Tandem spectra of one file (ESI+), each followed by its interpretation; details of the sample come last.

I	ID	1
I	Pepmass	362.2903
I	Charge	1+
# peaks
81.070 ... 171 [C6H9+]
85.101 ... 375 [C6H13+]
93.070 ... 142 [C7H9+]
95.086 ... 266 [C7H11+]
107.086 ... 149 [C8H11+]
113.096 ... 435 [C7H13O+]
121.101 ... 265 [C9H13+]
125.096 ... 146 [C8H13O+]
139.112 ... 280 [C9H15O+]
149.096 ... 163 [C10H13O+]
165.128 ... 178 [C11H17O+ (loss of C8H23NO4)]
183.138 ... 149 [C11H19O2+ (loss of C8H21NO3)]
185.117 ... 238 [C10H17O3+ (loss of C9H23NO2)]
217.143 ... 182 [C11H21O4+ (loss of C8H19NO)]
259.206 ... 134 [C18H27O+ (loss of CH13NO4)]
277.216 ... 999 [C18H29O2+ (loss of CH11NO3)]
295.227 ... 851 [C18H31O3+ (loss of CH9NO2)]
309.243 ... 851 [C19H33O3+ (loss of 2 H2O + NH3)]
A weak lead: FA 18:1;O3 methyl ester, C19H36O5, [M+NH4]+. Observed at 584 s.

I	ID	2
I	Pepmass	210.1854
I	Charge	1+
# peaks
83.086 ... 170 [C6H11+ (loss of C7H13NO)]
128.107 ... 650 [C7H14NO+ (loss of C6H10)]
210.185 ... 999 [C13H24NO+ (precursor)]
C13H24NO+; most likely C13H23NO as [M+H]+. No structure assigned. Observed at 592 s.
Structure candidates for C13H23NO [M+H]+, most likely first: 0.40 N,N-dicyclohexylformamide, O=CN(C1CCCCC1)C1CCCCC1 | 0.07 N-cyclohexylcyclohexanecarboxamide, O=C(NC1CCCCC1)C1CCCCC1 | 0.53 not listed

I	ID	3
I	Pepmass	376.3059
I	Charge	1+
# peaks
81.070 ... 47 [C6H9+]
83.086 ... 154 [C6H11+]
89.060 ... 143
93.070 ... 127 [C7H9+]
95.086 ... 222 [C7H11+]
97.065 ... 52 [C6H9O+]
107.086 ... 251 [C8H11+]
109.101 ... 156 [C8H13+]
119.086 ... 74 [C9H11+]
121.101 ... 257 [C9H13+]
125.096 ... 63 [C8H13O+]
133.086 ... 58
135.117 ... 999 [C10H15+]
149.133 ... 113 [C11H17+]
151.097 ... 220 [C6H15O4+]
153.128 ... 93 [C10H17O+]
191.179 ... 296 [C14H23+ (loss of C6H19NO5)]
209.190 ... 58
C20H42NO5+; most likely C20H38O5 as [M+NH4]+. No structure assigned. Observed at 588 s.

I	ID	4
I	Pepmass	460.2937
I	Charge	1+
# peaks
81.070 ... 21
85.101 ... 128 [C6H13+]
89.060 ... 831 [C4H9O2+]
95.086 ... 25
97.101 ... 30
107.070 ... 47 [C4H11O3+]
133.086 ... 382 [C6H13O3+]
151.097 ... 52 [C6H15O4+]
177.112 ... 101 [C8H17O4+]
195.123 ... 363 [C8H19O5+]
257.248 ... 45 [C16H33O2+]
363.311 ... 999 [C20H43O5+ (loss of H3NO3S)]
Likely CCCCCCCCCCCCOCCOCCOCCOCCOS(=O)(=O)O or a close isomer (C20H42O8S, [M+NH4]+). Likely class: Organic sulfuric acids and derivatives. Observed at 591 s.
Structure candidates for C20H42O8S [M+NH4]+, most likely first: 0.75 CCCCCCCCCCCCOCCOCCOCCOCCOS(=O)(=O)O | 0.25 not listed

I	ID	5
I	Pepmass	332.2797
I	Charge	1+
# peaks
81.070 ... 59 [C6H9+]
83.086 ... 177 [C6H11+]
93.070 ... 172 [C7H9+]
95.086 ... 407 [C7H11+]
97.065 ... 110 [C6H9O+]
107.086 ... 319 [C8H11+]
109.101 ... 290 [C8H13+]
119.086 ... 80 [C9H11+]
121.101 ... 244 [C9H13+]
125.096 ... 101 [C8H13O+]
135.117 ... 999 [C10H15+ (loss of C8H23NO4)]
143.107 ... 83 [C8H15O2+ (loss of C10H23NO2)]
149.133 ... 133 [C11H17+ (loss of C7H21NO4)]
153.127 ... 228 [C10H17O+ (loss of C8H21NO3)]
189.112 ... 55 [C9H17O4+ (loss of C9H21N)]
191.180 ... 323
209.190 ... 64
315.196 ... 60
C18H38NO4+; most likely C18H34O4 as [M+NH4]+. No structure assigned. Observed at 585 s.
Structure candidates for C18H34O4 [M+NH4]+, most likely first: 0.29 CC(C)CC(C)(C#CC(C)(CC(C)C)OCCO)OCCO | 0.71 not listed

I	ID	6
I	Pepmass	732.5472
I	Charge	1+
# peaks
81.070 ... 33
87.044 ... 28
93.070 ... 33
95.086 ... 21
97.065 ... 63 [C6H9O+]
99.081 ... 68 [C6H11O+]
101.096 ... 47 [C6H13O+]
107.085 ... 32
109.065 ... 24
115.075 ... 242 [C6H11O2+]
117.091 ... 999 [C6H13O2+]
119.086 ... 22
133.102 ... 21
145.101 ... 22
157.123 ... 32
175.133 ... 408 [C9H19O3+]
233.175 ... 157 [C12H25O4+]
291.217 ... 32
[M+NH4]+ of C36H74O13; best candidate, uncertain: PPG (12), CC(O)COC(C)COC(C)COC(C)COC(C)COC(C)COC(C)COC(C)COC(C)COC(C)COC(C)COC(C)CO. Likely class: Organooxygen compounds. Observed at 599 s.
Structure candidates for C36H74O13 [M+NH4]+, most likely first: 0.67 PPG (12), CC(O)COC(C)COC(C)COC(C)COC(C)COC(C)COC(C)COC(C)COC(C)COC(C)COC(C)COC(C)CO | 0.05 OCCCOCCCOCCCOCCCOCCCOCCCOCCCOCCCOCCCOCCCOCCCOCCCO | 0.28 not listed

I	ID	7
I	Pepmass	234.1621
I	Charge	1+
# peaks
81.070 ... 128 [C6H9+ (loss of C6H16ClNO)]
83.086 ... 292 [C6H11+ (loss of C6H14ClNO)]
93.070 ... 94 [C7H9+ (loss of C5H16ClNO)]
95.086 ... 125 [C7H11+ (loss of C5H14ClNO)]
97.065 ... 113 [C6H9O+ (loss of C6H16ClN)]
97.101 ... 249 [C7H13+ (loss of C5H12ClNO)]
100.076 ... 149 [C5H10NO+ (loss of C7H15Cl)]
107.086 ... 152 [C8H11+ (loss of C4H14ClNO)]
108.081 ... 83
111.081 ... 103 [C7H11O+ (loss of C5H14ClN)]
114.092 ... 100 [C6H12NO+ (loss of C6H13Cl)]
121.101 ... 131 [C9H13+ (loss of C3H12ClNO)]
125.096 ... 71 [C8H13O+ (loss of C4H12ClN)]
130.058 ... 81
163.148 ... 364
181.159 ... 206
198.185 ... 180 [C12H24NO+ (loss of HCl)]
234.161 ... 999 [C12H25ClNO+ (precursor)]
Best ion formula, uncertain: C12H25ClNO+. Observed at 593 s.

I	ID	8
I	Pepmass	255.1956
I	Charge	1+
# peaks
81.070 ... 496 [C6H9+ (loss of C9H18O3)]
83.086 ... 464 [C6H11+ (loss of C9H16O3)]
85.065 ... 440 [C5H9O+ (loss of C10H18O2)]
93.070 ... 365 [C7H9+ (loss of C8H18O3)]
95.086 ... 492 [C7H11+ (loss of C8H16O3)]
107.086 ... 402 [C8H11+ (loss of C7H16O3)]
109.101 ... 503 [C8H13+ (loss of C7H14O3)]
113.060 ... 603 [C6H9O2+ (loss of C9H18O)]
119.086 ... 334 [C9H11+ (loss of C6H16O3)]
121.101 ... 922 [C9H13+ (loss of C6H14O3)]
122.105 ... 609
160.120 ... 396
161.133 ... 335 [C12H17+ (loss of C3H10O3)]
162.136 ... 750
202.167 ... 999
220.178 ... 506
237.185 ... 372 [C15H25O2+ (loss of H2O)]
238.189 ... 493
C15H27O3+; most likely C15H26O3 as [M+H]+. No structure assigned. Observed at 584 s.

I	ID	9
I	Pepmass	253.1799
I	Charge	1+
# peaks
81.070 ... 407 [C6H9+ (loss of C9H16O3)]
95.086 ... 588 [C7H11+ (loss of C8H14O3)]
105.034 ... 827 [C7H5O+ (loss of C8H20O2)]
105.070 ... 475 [C8H9+ (loss of C7H16O3)]
107.086 ... 473 [C8H11+ (loss of C7H14O3)]
109.101 ... 487 [C8H13+ (loss of C7H12O3)]
119.086 ... 994 [C9H11+ (loss of C6H14O3)]
121.101 ... 399 [C9H13+ (loss of C6H12O3)]
123.117 ... 375 [C9H15+ (loss of C6H10O3)]
133.101 ... 474 [C10H13+ (loss of C5H12O3)]
137.096 ... 326 [C9H13O+ (loss of C6H12O2)]
147.117 ... 521 [C11H15+ (loss of C4H10O3)]
163.075 ... 999
175.148 ... 426 [C13H19+ (loss of C2H6O3)]
179.107 ... 352 [C11H15O2+ (loss of C4H10O)]
197.117 ... 832 [C11H17O3+ (loss of C4H8)]
235.170 ... 813 [C15H23O2+ (loss of H2O)]
253.181 ... 566 [C15H25O3+ (precursor)]
C15H25O3+; most likely C15H24O3 as [M+H]+. No structure assigned. Observed at 578 s.

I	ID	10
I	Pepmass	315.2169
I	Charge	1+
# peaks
81.070 ... 482 [C6H9+]
93.070 ... 452 [C7H9+]
95.049 ... 972 [C6H7O+]
95.086 ... 740 [C7H11+]
107.086 ... 532 [C8H11+]
109.101 ... 527 [C8H13+]
113.060 ... 999 [C6H9O2+]
119.086 ... 320 [C9H11+ (loss of C8H20O5)]
121.101 ... 473 [C9H13+ (loss of C8H18O5)]
127.075 ... 381 [C7H11O2+ (loss of C10H20O3)]
135.117 ... 745 [C10H15+ (loss of C7H16O5)]
145.101 ... 331 [C11H13+ (loss of C6H18O5)]
153.128 ... 694 [C10H17O+ (loss of C7H14O4)]
157.102 ... 278 [C12H13+ (loss of C5H18O5)]
171.117 ... 251 [C13H15+ (loss of C4H16O5)]
251.180 ... 352
269.190 ... 400
297.185 ... 643
Best ion formula, uncertain: C17H31O5+. Observed at 594 s.

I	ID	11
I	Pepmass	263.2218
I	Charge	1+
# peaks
81.070 ... 30
89.060 ... 999
95.086 ... 36
107.070 ... 60 [C4H11O3+ (loss of C10H20O)]
107.085 ... 36
119.086 ... 39
121.101 ... 38
133.086 ... 153
133.101 ... 37
147.117 ... 29
151.097 ... 477 [C6H15O4+ (loss of C8H16)]
159.117 ... 31
203.107 ... 31
203.143 ... 40
217.159 ... 29
231.138 ... 31
245.154 ... 57
245.191 ... 30
Tentatively 2-[2-(2-octoxyethoxy)ethoxy]ethanol, CCCCCCCCOCCOCCOCCO or a related isomer (C14H30O4, [M+H]+). Likely class: Organooxygen compounds. Observed at 578 s.
Structure candidates for C14H30O4 [M+H]+, most likely first: 0.14 2-[2-(2-octoxyethoxy)ethoxy]ethanol, CCCCCCCCOCCOCCOCCO | 0.86 not listed

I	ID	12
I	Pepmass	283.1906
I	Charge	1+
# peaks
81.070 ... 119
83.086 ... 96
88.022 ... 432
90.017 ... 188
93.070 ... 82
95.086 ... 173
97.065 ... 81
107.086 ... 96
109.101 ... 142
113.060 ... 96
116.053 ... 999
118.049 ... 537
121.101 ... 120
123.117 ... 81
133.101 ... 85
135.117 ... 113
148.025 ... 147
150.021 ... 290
Ion formula C16H27O4+; adduct and structure open. This scan alone may not settle the call. Some main peaks are unassigned, so the spectrum may be mixed. Observed at 594 s.

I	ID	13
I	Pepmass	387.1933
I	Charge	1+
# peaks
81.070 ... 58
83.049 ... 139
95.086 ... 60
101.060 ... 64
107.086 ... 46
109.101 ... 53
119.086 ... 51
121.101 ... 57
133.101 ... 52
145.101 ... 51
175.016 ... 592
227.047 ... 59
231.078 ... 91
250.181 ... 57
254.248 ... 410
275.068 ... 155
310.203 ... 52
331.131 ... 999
C21H27N2O5+; most likely C21H26N2O5 as [M+H]+. No structure assigned. Observed at 581 s.

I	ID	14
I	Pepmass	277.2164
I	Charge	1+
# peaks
81.070 ... 444 [C6H9+ (loss of C12H20O2)]
93.070 ... 413 [C7H9+ (loss of C11H20O2)]
95.086 ... 499 [C7H11+ (loss of C11H18O2)]
105.070 ... 318 [C8H9+ (loss of C10H20O2)]
107.086 ... 602 [C8H11+ (loss of C10H18O2)]
109.101 ... 472 [C8H13+ (loss of C10H16O2)]
119.086 ... 385 [C9H11+ (loss of C9H18O2)]
121.101 ... 551 [C9H13+ (loss of C9H16O2)]
133.101 ... 445 [C10H13+ (loss of C8H16O2)]
145.101 ... 351 [C11H13+ (loss of C7H16O2)]
147.117 ... 385 [C11H15+ (loss of C7H14O2)]
159.117 ... 387 [C12H15+ (loss of C6H14O2)]
217.123 ... 323
217.159 ... 341 [C15H21O+ (loss of C3H8O)]
245.154 ... 351
259.170 ... 805
259.206 ... 346 [C18H27O+ (loss of H2O)]
277.216 ... 999 [C18H29O2+ (precursor)]
Ion formula C18H29O2+; adduct and structure open. Observed at 583 s.

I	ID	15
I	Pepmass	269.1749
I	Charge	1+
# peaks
95.086 ... 162 [C7H11+ (loss of C8H14O4)]
107.086 ... 121 [C8H11+ (loss of C7H14O4)]
109.101 ... 272 [C8H13+ (loss of C7H12O4)]
121.101 ... 103 [C9H13+ (loss of C6H12O4)]
123.117 ... 91 [C9H15+ (loss of C6H10O4)]
135.081 ... 134 [C9H11O+ (loss of C6H14O3)]
137.096 ... 122 [C9H13O+ (loss of C6H12O3)]
139.076 ... 135 [C8H11O2+ (loss of C7H14O2)]
139.112 ... 101 [C9H15O+ (loss of C6H10O3)]
149.133 ... 176 [C11H17+ (loss of C4H8O4)]
151.148 ... 111 [C11H19+ (loss of C4H6O4)]
174.022 ... 322
187.054 ... 218
191.143 ... 112 [C13H19O+ (loss of C2H6O3)]
195.138 ... 999 [C12H19O2+ (loss of C3H6O2)]
237.149 ... 91 [C14H21O3+ (loss of CH4O)]
251.201 ... 92
252.097 ... 336
C15H25O4+; most likely C15H24O4 as [M+H]+. No structure assigned. Observed at 595 s.

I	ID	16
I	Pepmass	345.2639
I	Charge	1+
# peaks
81.070 ... 353 [C6H9+]
85.101 ... 593 [C6H13+]
93.070 ... 295 [C7H9+]
95.086 ... 457 [C7H11+]
97.101 ... 244 [C7H13+]
107.086 ... 306 [C8H11+]
113.096 ... 566 [C7H13O+]
121.101 ... 489 [C9H13+]
125.096 ... 301 [C8H13O+]
139.112 ... 497 [C9H15O+]
141.127 ... 225 [C9H17O+]
149.096 ... 280 [C10H13O+ (loss of C9H24O4)]
165.127 ... 285 [C11H17O+ (loss of C8H20O4)]
183.138 ... 239 [C11H19O2+ (loss of C8H18O3)]
185.117 ... 313 [C10H17O3+ (loss of C9H20O2)]
277.216 ... 999 [C18H29O2+ (loss of CH8O3)]
295.227 ... 629 [C18H31O3+ (loss of CH6O2)]
309.243 ... 336 [C19H33O3+ (loss of 2 H2O)]
A weak lead: FA 18:1;O3 methyl ester, C19H36O5, [M+H]+. Observed at 582 s.

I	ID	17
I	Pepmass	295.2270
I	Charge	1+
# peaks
81.070 ... 429 [C6H9+]
83.086 ... 271 [C6H11+]
85.029 ... 347 [C4H5O2+]
93.070 ... 394 [C7H9+]
95.086 ... 444 [C7H11+]
97.101 ... 349 [C7H13+ (loss of C11H18O3)]
107.086 ... 536 [C8H11+ (loss of C10H20O3)]
109.101 ... 460 [C8H13+ (loss of C10H18O3)]
119.086 ... 277 [C9H11+ (loss of C9H20O3)]
121.101 ... 384 [C9H13+ (loss of C9H18O3)]
125.096 ... 499 [C8H13O+ (loss of C10H18O2)]
133.101 ... 281 [C10H13+ (loss of C8H18O3)]
175.112 ... 258
189.112 ... 345
221.117 ... 438
277.180 ... 271
277.215 ... 897
295.226 ... 999 [C18H31O3+ (precursor)]
Ion formula C18H31O3+; adduct and structure open. Observed at 583 s.

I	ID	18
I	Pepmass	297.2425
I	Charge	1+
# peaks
81.070 ... 836 [C6H9+]
83.086 ... 352 [C6H11+]
93.070 ... 515 [C7H9+]
95.086 ... 999 [C7H11+]
97.065 ... 309 [C6H9O+]
107.086 ... 825 [C8H11+ (loss of C10H22O3)]
109.101 ... 698 [C8H13+ (loss of C10H20O3)]
111.044 ... 366 [C6H7O2+ (loss of C12H26O)]
111.080 ... 386 [C7H11O+ (loss of C11H22O2)]
119.086 ... 321 [C9H11+ (loss of C9H22O3)]
121.101 ... 607 [C9H13+ (loss of C9H20O3)]
123.117 ... 320 [C9H15+ (loss of C9H18O3)]
133.101 ... 380 [C10H13+ (loss of C8H20O3)]
135.117 ... 938 [C10H15+ (loss of C8H18O3)]
237.091 ... 380
279.196 ... 365
279.232 ... 321 [C18H31O2+ (loss of H2O)]
297.242 ... 427 [C18H33O3+ (precursor)]
A weak lead: FA 18:2;O, C18H32O3, [M+H]+. Observed at 588 s.

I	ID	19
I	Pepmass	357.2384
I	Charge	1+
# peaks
138.128 ... 24
142.086 ... 107 [C7H12NO2+]
223.145 ... 70 [C12H19N2O2+ (loss of C6H14O3)]
239.139 ... 22
255.171 ... 246 [C13H23N2O3+ (loss of C5H10O2)]
293.186 ... 85 [C16H25N2O3+ (loss of C2H8O2)]
295.202 ... 42 [C16H27N2O3+ (loss of C2H6O2)]
325.212 ... 999 [C17H29N2O4+ (loss of CH4O)]
357.239 ... 173 [C18H33N2O5+ (precursor)]
C18H33N2O5+; most likely C18H32N2O5 as [M+H]+. No structure assigned. Observed at 593 s.

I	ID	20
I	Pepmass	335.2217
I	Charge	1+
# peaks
81.070 ... 418 [C6H9+]
95.086 ... 438 [C7H11+]
105.070 ... 331 [C8H9+]
107.086 ... 445 [C8H11+]
109.101 ... 403 [C8H13+]
119.086 ... 355 [C9H11+]
121.101 ... 399 [C9H13+]
123.080 ... 333 [C8H11O+]
133.101 ... 402 [C10H13+]
145.101 ... 321 [C11H13+ (loss of C9H18O4)]
147.117 ... 421 [C11H15+ (loss of C9H16O4)]
149.023 ... 962 [C8H5O3+ (loss of C12H26O)]
208.076 ... 733
223.060 ... 486
285.185 ... 347 [C19H25O2+ (loss of CH6O2)]
299.201 ... 346 [C20H27O2+ (loss of 2 H2O)]
317.212 ... 999 [C20H29O3+ (loss of H2O)]
335.220 ... 943 [C20H31O4+ (precursor)]
C20H31O4+; most likely C20H30O4 as [M+H]+. No structure assigned. Observed at 596 s.
Structure candidates for C20H30O4 [M+H]+, most likely first: 0.08 COC(=O)C1(C)CCCC2(C)C1CCC13CC(CCC21)C(=O)C3O | 0.05 CC(C)C1=CC23CCC4C(C)(C(=O)O)CCCC4(C)C2CC1OO3 | 0.05 CC1(C(=O)O)CCCC2(C)C3CCC4CC3(CCC12)CC4C(=O)O | 0.03 15-Hydroperoxyabietic acid, COC(=O)C1CCCC2(C)C3CCC(C(C)(C)OO)=CC3=CCC12 | 0.79 not listed

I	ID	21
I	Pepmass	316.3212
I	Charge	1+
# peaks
81.070 ... 23 [C6H9+]
83.086 ... 14 [C6H11+]
85.101 ... 17 [C6H13+]
88.076 ... 120 [C4H10NO+]
93.070 ... 16 [C7H9+]
95.086 ... 31 [C7H11+]
106.086 ... 218 [C4H12NO2+]
107.086 ... 19 [C8H11+]
109.101 ... 28 [C8H13+]
119.085 ... 15
121.101 ... 18 [C9H13+ (loss of C10H29NO2)]
123.117 ... 14 [C9H15+ (loss of C10H27NO2)]
133.101 ... 15
169.104 ... 14
281.211 ... 33
298.187 ... 17
299.164 ... 14
316.322 ... 999 [C19H42NO2+ (precursor)]
Best ion formula, uncertain: C19H42NO2+. This scan alone may not settle the call. Observed at 583 s.
Structure candidates, most likely first: 0.09 2-[2-hydroxyethyl(pentadecyl)amino]ethanol, CCCCCCCCCCCCCCCN(CCO)CCO as [M+H]+ | 0.07 FA 19:0, CCCCCCCCCCCCCCCCCCC(=O)O as [M+NH4]+ | 0.84 not listed

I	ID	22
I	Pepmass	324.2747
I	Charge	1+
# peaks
89.060 ... 971 [C4H9O2+]
107.070 ... 78 [C4H11O3+]
133.086 ... 552 [C6H13O3+ (loss of C10H25NO2)]
151.097 ... 99 [C6H15O4+ (loss of C10H23NO)]
177.112 ... 114 [C8H17O4+ (loss of C8H21NO)]
195.123 ... 999 [C8H19O5+ (loss of C8H19N)]
289.180 ... 22
307.248 ... 220 [C16H35O5+ (loss of NH3)]
Likely CCCCCCCCOCCOCCOCCOCCO (C16H34O5, [M+NH4]+). Likely class: Organooxygen compounds. Observed at 579 s.
Structure candidates for C16H34O5 [M+NH4]+, most likely first: 0.72 CCCCCCCCOCCOCCOCCOCCO | 0.28 not listed

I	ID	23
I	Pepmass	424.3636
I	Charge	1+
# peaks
81.070 ... 63 [C6H9+]
85.101 ... 156 [C6H13+]
89.060 ... 999
93.070 ... 53 [C7H9+]
95.086 ... 69 [C7H11+]
97.101 ... 59 [C7H13+]
107.086 ... 57 [C8H11+]
109.101 ... 62 [C8H13+]
133.086 ... 544
177.112 ... 91
195.122 ... 47 [C8H19O5+]
239.149 ... 180 [C10H23O6+ (loss of C12H27N)]
257.248 ... 50
320.296 ... 53 [C21H38NO+ (loss of CH12O5)]
321.298 ... 243
357.208 ... 55
407.337 ... 234 [C22H47O6+ (loss of NH3)]
424.359 ... 292 [C22H50NO6+ (precursor)]
Likely Laureth-5, CCCCCCCCCCCCOCCOCCOCCOCCOCCO or a close isomer (C22H46O6, [M+NH4]+). Likely class: Organooxygen compounds. Observed at 600 s.
Structure candidates for C22H46O6 [M+NH4]+, most likely first: 0.77 Laureth-5, CCCCCCCCCCCCOCCOCCOCCOCCOCCO | 0.23 not listed

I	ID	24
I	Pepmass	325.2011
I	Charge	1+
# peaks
81.070 ... 66 [C6H9+]
89.060 ... 999
90.063 ... 339
95.086 ... 91 [C7H11+]
107.070 ... 75 [C4H11O3+]
107.086 ... 67 [C8H11+]
109.101 ... 72 [C8H13+]
121.101 ... 69 [C9H13+]
133.086 ... 440
134.089 ... 264
151.097 ... 80 [C6H15O4+ (loss of C12H14O)]
177.112 ... 67
178.116 ... 75
195.123 ... 659 [C8H19O5+ (loss of C10H10)]
196.126 ... 639
237.112 ... 82 [C13H17O4+ (loss of C5H12O)]
293.175 ... 149 [C17H25O4+ (loss of CH4O)]
308.252 ... 274
C18H29O5+; most likely C18H28O5 as [M+H]+. No structure assigned. Observed at 579 s.

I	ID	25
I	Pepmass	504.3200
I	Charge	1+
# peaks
83.086 ... 23
85.101 ... 150 [C6H13+]
89.060 ... 999 [C4H9O2+]
97.101 ... 43 [C7H13+]
111.117 ... 28
117.091 ... 27
133.086 ... 581 [C6H13O3+]
151.097 ... 43 [C6H15O4+]
177.112 ... 117 [C8H17O4+]
195.123 ... 37
239.149 ... 248 [C10H23O6+]
257.248 ... 75 [C16H33O2+]
301.274 ... 36
407.337 ... 992 [C22H47O6+ (loss of H3NO3S)]
424.363 ... 21
Likely C12-alkyl-5-ethoxy-sulfate, CCCCCCCCCCCCOCCOCCOCCOCCOCCOS(=O)(=O)O or a close isomer (C22H46O9S, [M+NH4]+). Likely class: Organic sulfuric acids and derivatives. Observed at 600 s.
Structure candidates for C22H46O9S [M+NH4]+, most likely first: 0.74 C12-alkyl-5-ethoxy-sulfate, CCCCCCCCCCCCOCCOCCOCCOCCOCCOS(=O)(=O)O | 0.26 not listed

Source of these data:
Source given for the study: environmental samples
Instrument: Q Exactive
Study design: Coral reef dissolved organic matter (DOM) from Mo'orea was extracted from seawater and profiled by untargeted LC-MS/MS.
Material: seawater DOM (PPL extract)
Method: Q Exactive LC-MS/MS, PPL extract
Setting: coral reef, Mo'orea
Data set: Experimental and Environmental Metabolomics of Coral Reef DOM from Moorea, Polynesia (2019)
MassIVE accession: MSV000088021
